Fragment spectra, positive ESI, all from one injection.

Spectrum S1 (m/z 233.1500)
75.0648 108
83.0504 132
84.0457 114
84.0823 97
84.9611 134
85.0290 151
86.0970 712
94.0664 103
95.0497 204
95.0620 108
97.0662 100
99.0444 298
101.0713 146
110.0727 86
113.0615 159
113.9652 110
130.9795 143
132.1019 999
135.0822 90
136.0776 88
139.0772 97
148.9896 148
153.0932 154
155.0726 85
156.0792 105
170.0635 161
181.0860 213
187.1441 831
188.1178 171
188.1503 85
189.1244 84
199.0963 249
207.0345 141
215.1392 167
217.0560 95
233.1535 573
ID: Mass differences fit H2O to 215.1392, CH2O2 to 187.1441. Candidate ion formulas, none certain: C10H21N2O4+, score 0.85. Top candidate: [M+H]+ of C10H20N2O4. If C10H21N2O4+: peaks explained: 215.1392 C10H19N2O3+, 189.1244 C8H17N2O3+, 187.1441 C9H19N2O2+, 132.1019 C6H14NO2+, 101.0713 C4H9N2O+, 99.0444 C5H7O2+, 95.0497 C6H7O+, 86.0970 C5H12N+, 85.0290 C4H5O2+. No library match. RT = 37 s

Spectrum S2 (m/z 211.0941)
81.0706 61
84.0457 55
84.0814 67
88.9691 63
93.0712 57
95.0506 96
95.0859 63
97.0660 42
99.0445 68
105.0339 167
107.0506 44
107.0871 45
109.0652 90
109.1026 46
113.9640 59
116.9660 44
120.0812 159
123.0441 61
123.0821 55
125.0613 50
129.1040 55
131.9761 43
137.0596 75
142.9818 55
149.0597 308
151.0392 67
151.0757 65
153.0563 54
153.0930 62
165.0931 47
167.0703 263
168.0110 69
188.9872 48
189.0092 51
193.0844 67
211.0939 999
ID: Mass differences fit H2O to 193.0844. Fragments with one fitting formula: 120.0812 C8H10N+, 99.0445 C5H7O2+, 95.0859 C7H11+, 81.0706 C6H9+. Formula: undetermined. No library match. RT = 37 s

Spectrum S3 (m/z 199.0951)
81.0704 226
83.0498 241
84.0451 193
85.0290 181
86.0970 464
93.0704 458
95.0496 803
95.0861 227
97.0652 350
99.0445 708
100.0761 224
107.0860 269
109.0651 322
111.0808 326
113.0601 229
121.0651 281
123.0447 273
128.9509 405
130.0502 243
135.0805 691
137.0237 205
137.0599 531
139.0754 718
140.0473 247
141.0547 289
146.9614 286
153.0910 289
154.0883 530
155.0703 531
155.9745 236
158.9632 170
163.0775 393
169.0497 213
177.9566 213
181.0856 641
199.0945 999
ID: Mass differences fit H2O to 181.0856. Fragments with one fitting formula: 155.0703 C8H11O3+, 141.0547 C7H9O3+, 130.0502 C5H8NO3+, 123.0447 C7H7O2+, 121.0651 C8H9O+, 113.0601 C6H9O2+, 111.0808 C7H11O+, 109.0651 C7H9O+, 107.0860 C8H11+, 99.0445 C5H7O2+, 97.0652 C6H9O+, 95.0861 C7H11+, 95.0496 C6H7O+, 93.0704 C7H9+, 85.0290 C4H5O2+, 81.0704 C6H9+. Formula: undetermined. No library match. RT = 37 s

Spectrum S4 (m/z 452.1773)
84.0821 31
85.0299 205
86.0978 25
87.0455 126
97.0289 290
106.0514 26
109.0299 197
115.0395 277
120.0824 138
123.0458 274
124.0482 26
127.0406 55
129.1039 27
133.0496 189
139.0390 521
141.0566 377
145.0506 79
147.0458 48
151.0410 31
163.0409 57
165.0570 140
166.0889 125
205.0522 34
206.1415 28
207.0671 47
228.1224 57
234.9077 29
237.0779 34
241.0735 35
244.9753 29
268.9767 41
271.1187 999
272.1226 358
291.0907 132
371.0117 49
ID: Best ion formula, uncertain: C18H30NO12+. RT = 38 s.
Peak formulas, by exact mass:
  271.1187 C13H19O6+
  268.9767 C6H5O12+
  228.1224 C11H18NO4+
  165.0570 C12H7N+•
  145.0506 C6H9O4+
  139.0390 C7H7O3+
  133.0496 C5H9O4+
  115.0395 C5H7O3+
  97.0289 C5H5O2+

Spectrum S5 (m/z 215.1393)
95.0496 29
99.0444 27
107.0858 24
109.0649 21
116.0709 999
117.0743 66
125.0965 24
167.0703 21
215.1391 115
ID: Best ion formula, uncertain: C10H19N2O3+. RT = 39 s.
Peak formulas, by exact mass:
  215.1391 C10H19N2O3+ (precursor)
  116.0709 C5H10NO2+ (loss of C5H9NO)

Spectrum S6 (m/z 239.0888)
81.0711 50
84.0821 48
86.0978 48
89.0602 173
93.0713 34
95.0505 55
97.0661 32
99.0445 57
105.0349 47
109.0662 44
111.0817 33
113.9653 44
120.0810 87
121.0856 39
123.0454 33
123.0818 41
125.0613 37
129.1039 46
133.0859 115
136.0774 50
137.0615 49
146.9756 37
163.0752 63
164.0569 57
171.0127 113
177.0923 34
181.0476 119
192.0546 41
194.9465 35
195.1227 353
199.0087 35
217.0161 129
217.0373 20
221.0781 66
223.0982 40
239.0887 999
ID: Mass differences fit H2O to 221.0781, C2H5NO2 to 164.0569. Fragments with one fitting formula: 133.0859 C6H13O3+, 120.0810 C8H10N+, 99.0445 C5H7O2+, 89.0602 C4H9O2+. Formula: undetermined. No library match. RT = 40 s

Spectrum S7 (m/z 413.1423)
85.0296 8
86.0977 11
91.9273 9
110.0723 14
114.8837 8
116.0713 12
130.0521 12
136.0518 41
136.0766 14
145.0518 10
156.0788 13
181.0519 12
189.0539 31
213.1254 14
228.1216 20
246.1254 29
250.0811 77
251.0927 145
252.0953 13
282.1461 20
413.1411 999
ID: Ion C17H26NaO10+, likely [M+Na]+ of C17H26O10; structure open. A better scan would help confirm this. RT = 41 s.
Peak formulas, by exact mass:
  413.1411 C17H26NaO10+ (precursor)
  282.1461 C15H22O5+•
  251.0927 C13H15O5+
  250.0811 C11H15NaO5+•
  246.1254 C15H18O3+•
  213.1254 C13H18NaO+
  189.0539 C11H9O3+
  136.0518 C8H8O2+•

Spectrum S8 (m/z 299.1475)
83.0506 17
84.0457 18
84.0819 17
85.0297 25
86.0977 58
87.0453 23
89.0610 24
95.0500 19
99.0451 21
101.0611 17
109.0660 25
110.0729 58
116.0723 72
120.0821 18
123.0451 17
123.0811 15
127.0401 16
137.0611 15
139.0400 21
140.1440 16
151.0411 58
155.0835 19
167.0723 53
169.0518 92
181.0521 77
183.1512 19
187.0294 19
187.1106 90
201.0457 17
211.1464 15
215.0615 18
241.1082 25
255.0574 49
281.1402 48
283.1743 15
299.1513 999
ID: Fragments with one fitting formula: 140.1440 C9H18N+, 95.0500 C6H7O+. Formula: undetermined. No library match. RT = 42 s

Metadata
Sample origin: Homo sapiens
Acquired on: Q Exactive
Study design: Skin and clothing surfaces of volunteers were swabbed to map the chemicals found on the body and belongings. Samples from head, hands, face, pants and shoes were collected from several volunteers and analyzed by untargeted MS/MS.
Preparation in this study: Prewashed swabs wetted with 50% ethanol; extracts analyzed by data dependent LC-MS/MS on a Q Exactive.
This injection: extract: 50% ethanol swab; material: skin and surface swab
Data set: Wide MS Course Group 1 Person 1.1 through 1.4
